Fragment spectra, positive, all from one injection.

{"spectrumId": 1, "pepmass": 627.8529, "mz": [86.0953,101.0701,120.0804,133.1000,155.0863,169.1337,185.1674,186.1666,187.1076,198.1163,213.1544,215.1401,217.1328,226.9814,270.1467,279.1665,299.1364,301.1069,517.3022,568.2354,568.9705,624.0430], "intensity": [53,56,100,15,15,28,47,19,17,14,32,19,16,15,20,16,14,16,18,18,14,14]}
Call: Small ions: 155.0863 C12H11+, 120.0804 C8H10N+, 101.0701 C4H9N2O+. tR 2.9 min.

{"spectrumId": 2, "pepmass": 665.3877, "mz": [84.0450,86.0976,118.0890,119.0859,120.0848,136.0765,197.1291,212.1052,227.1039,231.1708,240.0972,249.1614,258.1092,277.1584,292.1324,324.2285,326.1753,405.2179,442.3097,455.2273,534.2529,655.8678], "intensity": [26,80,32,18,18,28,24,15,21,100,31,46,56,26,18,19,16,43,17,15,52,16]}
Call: Small ions: 136.0765 C8H10NO+, 119.0859 C9H11+, 84.0450 C4H6NO+. tR 3.4 min.

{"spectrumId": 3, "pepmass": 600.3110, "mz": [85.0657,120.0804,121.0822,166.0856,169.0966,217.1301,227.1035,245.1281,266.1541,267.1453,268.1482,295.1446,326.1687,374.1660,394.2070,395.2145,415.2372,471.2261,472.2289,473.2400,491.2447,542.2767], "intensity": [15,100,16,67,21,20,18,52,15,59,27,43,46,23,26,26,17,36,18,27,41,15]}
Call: Small ions: 120.0804 C8H10N+, 85.0657 C5H9O+. tR 3.9 min.

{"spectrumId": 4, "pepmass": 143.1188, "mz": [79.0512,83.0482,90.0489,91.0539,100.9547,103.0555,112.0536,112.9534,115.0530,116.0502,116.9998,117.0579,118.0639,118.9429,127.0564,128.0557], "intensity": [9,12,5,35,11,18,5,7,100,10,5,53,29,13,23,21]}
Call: Tentative composition C7H15N2O+. May be an in-source fragment. Much of the strong signal is not assigned to this ion. tR 2.1 min.

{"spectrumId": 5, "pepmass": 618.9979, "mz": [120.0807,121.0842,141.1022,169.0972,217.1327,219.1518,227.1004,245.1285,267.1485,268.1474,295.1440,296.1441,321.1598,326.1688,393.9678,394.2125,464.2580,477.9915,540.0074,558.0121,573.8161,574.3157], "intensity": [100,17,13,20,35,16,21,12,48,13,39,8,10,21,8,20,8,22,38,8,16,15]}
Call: Small ions: 120.0807 C8H10N+. tR 2.9 min.

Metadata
Source: Prevotella veroralis
MS platform: maXis
Extract: methanol
Strain: Prevotella veroralis F0319
Medium: fecal culture medium with bile salts
Time: 72 h anaerobic incubation
Material: bacterial culture
Method: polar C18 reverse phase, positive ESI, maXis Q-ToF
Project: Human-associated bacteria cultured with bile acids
